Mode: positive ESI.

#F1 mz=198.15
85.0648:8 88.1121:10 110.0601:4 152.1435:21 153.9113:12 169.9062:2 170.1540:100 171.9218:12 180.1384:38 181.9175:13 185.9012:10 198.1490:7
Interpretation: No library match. No confident formula. Eluted at 40.0 min.

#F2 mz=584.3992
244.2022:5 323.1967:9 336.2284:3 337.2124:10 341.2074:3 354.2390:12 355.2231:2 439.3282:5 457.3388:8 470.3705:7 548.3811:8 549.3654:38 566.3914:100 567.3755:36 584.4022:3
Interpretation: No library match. No confident formula. Eluted at 40.2 min.

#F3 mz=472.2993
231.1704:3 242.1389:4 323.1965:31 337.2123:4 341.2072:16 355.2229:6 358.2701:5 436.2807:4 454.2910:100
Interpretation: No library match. No confident formula. Eluted at 40.2 min.

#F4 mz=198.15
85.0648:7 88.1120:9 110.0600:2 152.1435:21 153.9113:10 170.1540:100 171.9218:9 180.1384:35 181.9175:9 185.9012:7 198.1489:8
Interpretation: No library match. No confident formula. Eluted at 40.5 min.

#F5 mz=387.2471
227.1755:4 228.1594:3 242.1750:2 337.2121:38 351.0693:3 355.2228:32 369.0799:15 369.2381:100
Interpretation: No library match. No confident formula. Eluted at 40.6 min.

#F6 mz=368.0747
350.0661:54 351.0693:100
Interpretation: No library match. No confident formula. Eluted at 40.6 min.

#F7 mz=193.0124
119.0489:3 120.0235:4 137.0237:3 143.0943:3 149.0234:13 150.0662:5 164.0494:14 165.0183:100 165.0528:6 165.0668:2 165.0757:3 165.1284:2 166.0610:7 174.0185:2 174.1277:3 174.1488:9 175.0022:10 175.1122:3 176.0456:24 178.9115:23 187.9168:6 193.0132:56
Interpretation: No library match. No confident formula. Eluted at 40.6 min.

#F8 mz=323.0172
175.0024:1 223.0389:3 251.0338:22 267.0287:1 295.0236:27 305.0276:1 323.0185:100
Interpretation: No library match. No confident formula. Eluted at 41.0 min.

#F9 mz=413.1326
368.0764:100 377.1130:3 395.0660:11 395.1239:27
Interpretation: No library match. No confident formula. Eluted at 41.0 min.

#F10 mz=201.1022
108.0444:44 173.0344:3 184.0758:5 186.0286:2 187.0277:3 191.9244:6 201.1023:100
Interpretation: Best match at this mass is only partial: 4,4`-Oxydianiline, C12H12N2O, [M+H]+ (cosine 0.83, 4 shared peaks). No confident formula. Eluted at 41.4 min.

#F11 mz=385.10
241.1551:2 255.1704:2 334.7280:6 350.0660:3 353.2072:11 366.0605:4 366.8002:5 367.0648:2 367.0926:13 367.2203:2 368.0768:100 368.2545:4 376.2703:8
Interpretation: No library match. No confident formula. Eluted at 41.4 min.

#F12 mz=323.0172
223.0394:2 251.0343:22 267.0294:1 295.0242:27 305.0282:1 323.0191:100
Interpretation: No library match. No confident formula. Eluted at 41.5 min.

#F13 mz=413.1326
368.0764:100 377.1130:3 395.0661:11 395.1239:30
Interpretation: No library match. No confident formula. Eluted at 41.5 min.

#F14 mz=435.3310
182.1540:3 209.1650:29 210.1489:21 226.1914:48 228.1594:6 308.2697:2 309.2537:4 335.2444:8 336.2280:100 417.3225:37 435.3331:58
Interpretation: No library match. No confident formula. Eluted at 41.6 min.

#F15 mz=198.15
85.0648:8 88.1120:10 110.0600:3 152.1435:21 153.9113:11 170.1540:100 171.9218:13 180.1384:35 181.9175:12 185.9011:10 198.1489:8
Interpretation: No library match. No confident formula. Eluted at 41.6 min.

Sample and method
Source given for the study: environmental samples
Instrument: LTQ Orbitrap Velos Pro
Study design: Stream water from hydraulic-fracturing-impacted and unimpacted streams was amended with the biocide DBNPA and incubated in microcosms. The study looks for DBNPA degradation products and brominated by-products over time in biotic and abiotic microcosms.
Sample: setting: East Elk stream; health: hydraulic fracturing unimpacted; microcosm type: abiotic; time: day 14; material: stream water; treatment: DBNPA biocide
Project: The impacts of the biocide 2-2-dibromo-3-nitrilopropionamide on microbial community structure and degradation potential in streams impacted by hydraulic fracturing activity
